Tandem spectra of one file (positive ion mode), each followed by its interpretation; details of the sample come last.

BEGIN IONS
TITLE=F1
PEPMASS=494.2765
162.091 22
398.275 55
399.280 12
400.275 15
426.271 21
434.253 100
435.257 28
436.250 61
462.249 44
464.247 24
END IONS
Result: Precursor loses CH4O to 462.249, C2H4O2 to 434.253. Formula: undetermined. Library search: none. Retention 5.2 min.

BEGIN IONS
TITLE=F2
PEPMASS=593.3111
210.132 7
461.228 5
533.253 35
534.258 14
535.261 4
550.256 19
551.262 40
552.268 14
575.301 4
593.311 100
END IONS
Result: Precursor loses H2O to 575.301, C3H6 to 551.262. Formula: undetermined. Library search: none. Retention 5.4 min.

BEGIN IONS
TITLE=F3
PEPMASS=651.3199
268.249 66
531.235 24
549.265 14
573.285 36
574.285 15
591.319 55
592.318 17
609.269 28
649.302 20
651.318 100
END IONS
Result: Ion formula probably C38H43N4O6+. Retention 5.4 min.

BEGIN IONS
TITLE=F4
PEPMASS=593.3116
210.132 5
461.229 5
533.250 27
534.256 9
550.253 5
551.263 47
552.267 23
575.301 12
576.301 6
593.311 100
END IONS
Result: Precursor loses H2O to 575.301, C3H6 to 551.263. Formula: undetermined. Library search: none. Retention 5.5 min.

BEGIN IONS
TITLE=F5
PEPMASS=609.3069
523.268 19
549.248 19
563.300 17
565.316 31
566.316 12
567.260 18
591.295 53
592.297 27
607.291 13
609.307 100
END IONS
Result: Precursor loses H2O to 591.295, C3H6 to 567.260, CO2 to 565.316, CH2O2 to 563.300. Formula: undetermined. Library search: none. Retention 5.5 min.

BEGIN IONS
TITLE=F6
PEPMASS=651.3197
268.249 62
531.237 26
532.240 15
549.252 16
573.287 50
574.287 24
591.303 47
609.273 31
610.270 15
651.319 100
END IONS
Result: Ion formula probably C38H43N4O6+. Retention 5.5 min.

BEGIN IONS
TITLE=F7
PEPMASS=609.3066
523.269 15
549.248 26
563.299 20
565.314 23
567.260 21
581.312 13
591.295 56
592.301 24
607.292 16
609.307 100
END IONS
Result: Precursor loses H2O to 591.295, CO to 581.312, C3H6 to 567.260, CH2O2 to 563.299. Ranked ion formulas (unconfirmed): C27H49N2O11S+ (82% of fragment height). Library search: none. Retention 5.5 min.

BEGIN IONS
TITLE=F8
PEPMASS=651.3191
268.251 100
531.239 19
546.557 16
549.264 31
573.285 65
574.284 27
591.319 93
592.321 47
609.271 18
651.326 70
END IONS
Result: Precursor loses C3H6 to 609.271. Formula: undetermined. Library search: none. Retention 5.5 min.

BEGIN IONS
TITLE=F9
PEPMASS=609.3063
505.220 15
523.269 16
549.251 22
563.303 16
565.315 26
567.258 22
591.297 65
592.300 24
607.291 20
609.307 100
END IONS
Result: Precursor loses C3H6 to 567.258, CO2 to 565.315. Formula: undetermined. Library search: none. Retention 5.5 min.

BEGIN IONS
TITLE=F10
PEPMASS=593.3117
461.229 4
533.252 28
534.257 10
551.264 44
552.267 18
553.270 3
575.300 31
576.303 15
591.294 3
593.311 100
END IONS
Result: Precursor loses H2O to 575.300, C3H6 to 551.264. Formula: undetermined. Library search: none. Retention 5.6 min.

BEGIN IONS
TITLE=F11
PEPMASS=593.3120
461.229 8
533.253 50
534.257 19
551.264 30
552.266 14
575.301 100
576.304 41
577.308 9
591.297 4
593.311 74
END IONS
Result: Precursor loses H2O to 575.301, C3H6 to 551.264. Formula: undetermined. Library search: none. Retention 5.7 min.

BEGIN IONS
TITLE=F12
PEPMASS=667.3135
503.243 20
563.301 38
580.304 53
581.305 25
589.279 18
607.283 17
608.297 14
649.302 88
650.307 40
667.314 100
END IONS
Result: Ion formula probably C38H43N4O7+. (p = 0.55). Retention 5.7 min.
Fragment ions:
  667.314 C38H43N4O7+ (precursor)
  649.302 C38H41N4O6+ loss of H2O
  607.283 C37H39N2O6+ loss of CH4N2O
  589.279 C36H37N4O4+ loss of C2H6O3

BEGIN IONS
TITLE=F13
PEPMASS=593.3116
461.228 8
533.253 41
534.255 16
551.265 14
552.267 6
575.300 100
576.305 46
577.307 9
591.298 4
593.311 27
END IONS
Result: Precursor loses H2O to 575.300, C3H6 to 551.265. Formula: undetermined. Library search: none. Retention 5.7 min.

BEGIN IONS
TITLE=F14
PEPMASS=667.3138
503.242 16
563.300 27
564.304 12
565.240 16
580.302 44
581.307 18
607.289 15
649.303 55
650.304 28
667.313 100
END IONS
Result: Ion formula probably C38H43N4O7+. Retention 5.7 min.

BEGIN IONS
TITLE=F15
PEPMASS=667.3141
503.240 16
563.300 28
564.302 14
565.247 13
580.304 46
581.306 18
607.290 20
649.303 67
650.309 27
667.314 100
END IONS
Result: Ion formula probably C38H43N4O7+. (p = 0.55). Retention 5.7 min.
Fragment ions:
  667.314 C38H43N4O7+ (precursor)
  649.303 C38H41N4O6+ loss of H2O
  607.290 C36H39N4O5+ loss of C2H4O2
  503.240 C29H33N3O5+•

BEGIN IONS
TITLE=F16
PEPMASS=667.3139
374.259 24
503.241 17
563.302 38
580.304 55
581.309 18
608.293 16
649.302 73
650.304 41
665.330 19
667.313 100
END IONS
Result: Ion formula probably C38H43N4O7+. (p = 0.55). Retention 5.7 min.
Fragment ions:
  667.313 C38H43N4O7+ (precursor)
  649.302 C38H41N4O6+ loss of H2O
  374.259 C25H32N3+

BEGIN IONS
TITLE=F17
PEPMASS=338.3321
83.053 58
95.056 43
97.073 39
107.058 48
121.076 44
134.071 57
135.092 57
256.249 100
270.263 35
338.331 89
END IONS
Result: Low-mass fragments fit 135.092 C8H11N2+, 134.071 C7H8N3+, 121.076 C7H9N2+. Formula: undetermined. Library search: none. Retention 5.8 min.

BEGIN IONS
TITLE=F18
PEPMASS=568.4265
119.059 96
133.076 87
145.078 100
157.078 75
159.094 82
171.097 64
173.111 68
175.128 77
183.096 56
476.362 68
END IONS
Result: Low-mass fragments fit 133.076 C8H9N2+. Formula: undetermined. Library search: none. Retention 5.9 min.

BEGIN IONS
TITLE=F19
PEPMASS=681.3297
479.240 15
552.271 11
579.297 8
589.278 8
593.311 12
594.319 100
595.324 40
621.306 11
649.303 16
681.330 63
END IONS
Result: Precursor loses CH4O to 649.303, C2H4O2 to 621.306. Ranked ion formulas (unconfirmed): C39H45N4O7+ (89% of fragment height). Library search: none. Retention 5.9 min.

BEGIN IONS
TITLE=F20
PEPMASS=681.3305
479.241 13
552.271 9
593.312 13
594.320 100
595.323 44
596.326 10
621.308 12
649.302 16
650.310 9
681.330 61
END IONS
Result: Precursor loses CH4O to 649.302, C2H4O2 to 621.308. Formula: undetermined. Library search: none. Retention 5.9 min.

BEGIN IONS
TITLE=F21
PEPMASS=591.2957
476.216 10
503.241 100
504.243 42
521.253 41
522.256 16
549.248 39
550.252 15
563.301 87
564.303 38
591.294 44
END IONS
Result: Precursor loses CO to 563.301, C3H6 to 549.248. Formula: undetermined. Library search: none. Retention 6.2 min.

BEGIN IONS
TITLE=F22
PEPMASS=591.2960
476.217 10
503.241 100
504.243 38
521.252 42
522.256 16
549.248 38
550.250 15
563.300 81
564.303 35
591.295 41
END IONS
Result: Precursor loses CO to 563.300, C3H6 to 549.248. Formula: undetermined. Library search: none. Retention 6.2 min.

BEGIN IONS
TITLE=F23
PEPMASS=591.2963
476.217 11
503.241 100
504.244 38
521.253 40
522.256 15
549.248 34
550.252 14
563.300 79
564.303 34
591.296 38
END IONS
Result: Precursor loses CO to 563.300, C3H6 to 549.248. Formula: undetermined. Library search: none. Retention 6.2 min.

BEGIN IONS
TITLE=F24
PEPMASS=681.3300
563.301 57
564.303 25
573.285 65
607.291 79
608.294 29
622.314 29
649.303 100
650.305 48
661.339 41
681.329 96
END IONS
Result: Precursor loses CH4O to 649.303. Formula: undetermined. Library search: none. Retention 6.2 min.

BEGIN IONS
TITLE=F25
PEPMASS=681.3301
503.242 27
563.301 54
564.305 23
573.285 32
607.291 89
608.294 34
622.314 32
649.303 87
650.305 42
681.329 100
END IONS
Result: Precursor loses CH4O to 649.303. Formula: undetermined. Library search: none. Retention 6.3 min.

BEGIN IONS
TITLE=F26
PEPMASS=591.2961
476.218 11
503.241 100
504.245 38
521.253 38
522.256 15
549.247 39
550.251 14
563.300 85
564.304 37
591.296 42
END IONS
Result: Precursor loses CO to 563.300, C3H6 to 549.247. Formula: undetermined. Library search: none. Retention 6.3 min.

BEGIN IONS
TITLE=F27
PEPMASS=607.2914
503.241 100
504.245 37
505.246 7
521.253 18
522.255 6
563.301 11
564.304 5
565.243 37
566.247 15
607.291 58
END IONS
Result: Precursor loses C3H6 to 565.243, CO2 to 563.301. Formula: undetermined. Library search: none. Retention 6.3 min.

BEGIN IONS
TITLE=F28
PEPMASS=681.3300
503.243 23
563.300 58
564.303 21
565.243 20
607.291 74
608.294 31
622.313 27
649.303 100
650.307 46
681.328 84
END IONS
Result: Precursor loses CH4O to 649.303. Formula: undetermined. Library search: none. Retention 6.3 min.

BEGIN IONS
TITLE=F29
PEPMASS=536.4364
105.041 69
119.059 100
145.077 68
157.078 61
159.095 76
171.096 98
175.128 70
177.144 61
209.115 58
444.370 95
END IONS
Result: Formula: undetermined. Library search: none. Retention 6.3 min.

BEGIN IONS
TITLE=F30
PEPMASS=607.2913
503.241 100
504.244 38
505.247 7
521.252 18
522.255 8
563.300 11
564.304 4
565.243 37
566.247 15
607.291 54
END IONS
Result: Precursor loses C3H6 to 565.243, CO2 to 563.300. Formula: undetermined. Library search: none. Retention 6.3 min.

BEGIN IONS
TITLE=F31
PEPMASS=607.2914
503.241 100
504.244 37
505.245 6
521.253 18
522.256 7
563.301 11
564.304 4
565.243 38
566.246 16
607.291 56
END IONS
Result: Precursor loses C3H6 to 565.243, CO2 to 563.301. Formula: undetermined. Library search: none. Retention 6.3 min.

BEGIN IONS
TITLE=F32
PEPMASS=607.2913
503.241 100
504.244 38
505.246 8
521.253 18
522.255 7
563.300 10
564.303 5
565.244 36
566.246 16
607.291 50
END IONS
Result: Precursor loses C3H6 to 565.244, CO2 to 563.300. Formula: undetermined. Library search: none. Retention 6.3 min.

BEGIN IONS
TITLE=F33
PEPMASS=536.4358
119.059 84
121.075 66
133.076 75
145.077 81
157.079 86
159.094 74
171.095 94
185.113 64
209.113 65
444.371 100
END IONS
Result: Low-mass fragments fit 133.076 C8H9N2+. Formula: undetermined. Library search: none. Retention 6.4 min.

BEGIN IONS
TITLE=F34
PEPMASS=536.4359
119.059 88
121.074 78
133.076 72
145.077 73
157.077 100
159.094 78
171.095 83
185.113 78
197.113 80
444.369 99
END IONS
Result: Low-mass fragments fit 133.076 C8H9N2+. Formula: undetermined. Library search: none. Retention 6.4 min.

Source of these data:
Source: Moorena bouillonii
Mass spectrometer: impact HD
Extract: dichloromethane-methanol (2:1)
Setting: American Samoa
Material: cyanobacterial biomass
Latitude and longitude as deposited: 14.33 S, 170.80 W
Shrimp association: shrimp
Study: Moorena bouillonii extracts
